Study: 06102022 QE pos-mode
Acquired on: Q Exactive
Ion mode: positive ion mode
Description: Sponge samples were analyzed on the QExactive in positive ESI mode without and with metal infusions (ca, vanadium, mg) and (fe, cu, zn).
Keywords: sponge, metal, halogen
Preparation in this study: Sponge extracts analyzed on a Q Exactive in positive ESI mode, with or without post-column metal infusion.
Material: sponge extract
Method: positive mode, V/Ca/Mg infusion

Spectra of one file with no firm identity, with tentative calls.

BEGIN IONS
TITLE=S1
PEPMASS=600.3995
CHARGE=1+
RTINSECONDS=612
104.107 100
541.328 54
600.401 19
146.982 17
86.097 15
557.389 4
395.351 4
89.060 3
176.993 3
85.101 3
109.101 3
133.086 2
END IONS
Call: Likely formula C30H60NO7P ([M+Na]+, ion C30H60NNaO7P+). Confidence 0.97.
Peak formulas, by exact mass: 86.097 = C5H12N+; 104.107 = C5H14NO+; 146.982 = C2H5NaO4P+; 541.328 = C27H51NaO7P+ (C3H9N lost); 600.401 = C30H60NNaO7P+ precursor

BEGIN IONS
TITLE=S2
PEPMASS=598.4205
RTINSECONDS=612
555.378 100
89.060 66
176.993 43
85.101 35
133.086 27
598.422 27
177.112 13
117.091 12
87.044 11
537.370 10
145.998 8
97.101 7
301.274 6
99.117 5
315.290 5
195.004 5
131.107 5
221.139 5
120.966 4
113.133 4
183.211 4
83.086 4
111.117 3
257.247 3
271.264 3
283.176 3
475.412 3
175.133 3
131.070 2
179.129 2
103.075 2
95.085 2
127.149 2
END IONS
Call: Tentatively the lipid LPE O-26:2 (C31H62NO6P, [M+Na]+). Another ion of the same compound would help confirm this. Confidence 0.54.
Peak formulas, by exact mass: 85.101 = C6H13+; 87.044 = C4H7O2+; 97.101 = C7H13+; 99.117 = C7H15+; 117.091 = C6H13O2+; 131.107 = C7H15O2+; 145.998 = C2H6NNaO3P+; 176.993 = C3H7NaO5P+; 195.004 = C3H9NaO6P+; 301.274 = C18H37O3+; 315.290 = C19H39O3+; 537.370 = C29H55NaO5P+ (C2H7NO lost); 555.378 = C29H57NaO6P+ (C2H5N lost); 598.422 = C31H62NNaO6P+ precursor

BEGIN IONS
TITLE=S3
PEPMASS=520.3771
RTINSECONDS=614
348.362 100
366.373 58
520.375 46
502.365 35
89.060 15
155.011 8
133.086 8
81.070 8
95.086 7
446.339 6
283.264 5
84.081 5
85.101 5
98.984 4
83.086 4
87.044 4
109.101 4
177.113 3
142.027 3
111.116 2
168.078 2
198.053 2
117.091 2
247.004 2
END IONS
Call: Probably LPC O-19:2, C27H54NO6P, as [M+H]+. Confidence 0.78.
Peak formulas, by exact mass: 81.070 = C6H9+; 83.086 = C6H11+; 84.081 = C5H10N+; 85.101 = C6H13+; 95.086 = C7H11+; 98.984 = H4O4P+; 155.011 = C3H8O5P+; 283.264 = C18H35O2+; 348.362 = C24H46N+; 366.373 = C24H48NO+; 446.339 = C24H49NO4P+ (C3H6O2 lost); 502.365 = C27H53NO5P+ (H2O lost); 520.375 = C27H55NO6P+ precursor

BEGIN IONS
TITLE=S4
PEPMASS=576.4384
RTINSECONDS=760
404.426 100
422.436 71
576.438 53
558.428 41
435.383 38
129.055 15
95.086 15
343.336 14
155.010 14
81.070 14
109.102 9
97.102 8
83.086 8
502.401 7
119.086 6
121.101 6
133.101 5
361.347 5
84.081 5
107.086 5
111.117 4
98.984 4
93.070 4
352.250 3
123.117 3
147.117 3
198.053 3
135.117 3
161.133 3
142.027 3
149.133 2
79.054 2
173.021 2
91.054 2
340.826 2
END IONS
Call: Probably LPE O-26:2, C31H62NO6P, as [M+H]+. Confidence 0.87.
Peak formulas, by exact mass: 81.070 = C6H9+; 83.086 = C6H11+; 84.081 = C5H10N+; 95.086 = C7H11+; 97.102 = C7H13+; 98.984 = H4O4P+; 107.086 = C8H11+; 109.102 = C8H13+; 111.117 = C8H15+; 119.086 = C9H11+; 121.101 = C9H13+; 129.055 = C6H9O3+; 133.101 = C10H13+; 155.010 = C3H8O5P+; 361.347 = C25H45O+; 404.426 = C28H54N+; 422.436 = C28H56NO+; 435.383 = C28H51O3+; 502.401 = C28H57NO4P+ (C3H6O2 lost); 558.428 = C31H61NO5P+ (H2O lost); 576.438 = C31H63NO6P+ precursor

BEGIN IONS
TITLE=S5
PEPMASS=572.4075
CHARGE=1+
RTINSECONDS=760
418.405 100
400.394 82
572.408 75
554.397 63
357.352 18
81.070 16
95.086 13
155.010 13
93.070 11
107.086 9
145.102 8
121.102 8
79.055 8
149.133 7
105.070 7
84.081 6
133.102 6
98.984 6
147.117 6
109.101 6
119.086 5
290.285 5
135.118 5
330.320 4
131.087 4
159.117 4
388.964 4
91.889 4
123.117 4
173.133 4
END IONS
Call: Tentatively the lipid LPE O-26:4 (C31H58NO6P, [M+H]+). Confidence 0.66.
Peak formulas, by exact mass: 79.055 = C6H7+; 81.070 = C6H9+; 84.081 = C5H10N+; 93.070 = C7H9+; 95.086 = C7H11+; 98.984 = H4O4P+; 105.070 = C8H9+; 107.086 = C8H11+; 109.101 = C8H13+; 119.086 = C9H11+; 121.102 = C9H13+; 131.087 = C10H11+; 133.102 = C10H13+; 135.118 = C10H15+; 145.102 = C11H13+; 147.117 = C11H15+; 149.133 = C11H17+; 155.010 = C3H8O5P+; 159.117 = C12H15+; 290.285 = C20H36N+; 357.352 = C26H45+; 400.394 = C28H50N+; 418.405 = C28H52NO+; 554.397 = C31H57NO5P+ (H2O lost); 572.408 = C31H59NO6P+ precursor

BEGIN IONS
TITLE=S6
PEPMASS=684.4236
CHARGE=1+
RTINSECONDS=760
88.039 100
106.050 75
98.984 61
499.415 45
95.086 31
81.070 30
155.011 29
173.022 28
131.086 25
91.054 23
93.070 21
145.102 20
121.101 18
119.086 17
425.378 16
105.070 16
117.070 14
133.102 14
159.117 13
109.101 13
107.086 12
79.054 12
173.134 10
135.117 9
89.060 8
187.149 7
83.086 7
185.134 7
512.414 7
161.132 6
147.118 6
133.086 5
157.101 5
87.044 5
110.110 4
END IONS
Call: Probably LPS 30:5, C36H62NO9P, as [M+H]+. Confidence 0.72.
Peak formulas, by exact mass: 79.054 = C6H7+; 81.070 = C6H9+; 83.086 = C6H11+; 87.044 = C4H7O2+; 88.039 = C3H6NO2+; 91.054 = C7H7+; 93.070 = C7H9+; 95.086 = C7H11+; 98.984 = H4O4P+; 105.070 = C8H9+; 106.050 = C3H8NO3+; 107.086 = C8H11+; 109.101 = C8H13+; 117.070 = C9H9+; 119.086 = C9H11+; 121.101 = C9H13+; 131.086 = C10H11+; 133.102 = C10H13+; 135.117 = C10H15+; 145.102 = C11H13+; 155.011 = C3H8O5P+; 157.101 = C12H13+; 159.117 = C12H15+; 161.132 = C12H17+; 173.022 = C3H10O6P+; 173.134 = C13H17+; 187.149 = C14H19+; 425.378 = C30H49O+; 499.415 = C33H55O3+
